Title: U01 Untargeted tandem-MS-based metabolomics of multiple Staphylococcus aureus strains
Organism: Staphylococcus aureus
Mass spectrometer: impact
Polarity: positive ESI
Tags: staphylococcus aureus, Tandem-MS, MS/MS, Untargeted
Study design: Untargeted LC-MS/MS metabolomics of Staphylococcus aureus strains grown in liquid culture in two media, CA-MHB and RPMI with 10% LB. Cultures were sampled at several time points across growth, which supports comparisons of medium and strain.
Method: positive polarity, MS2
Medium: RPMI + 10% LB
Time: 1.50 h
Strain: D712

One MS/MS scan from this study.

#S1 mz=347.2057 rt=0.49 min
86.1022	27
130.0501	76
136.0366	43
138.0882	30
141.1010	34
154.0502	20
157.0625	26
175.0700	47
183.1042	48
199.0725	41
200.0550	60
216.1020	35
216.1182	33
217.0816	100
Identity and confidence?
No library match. No formula scored well.
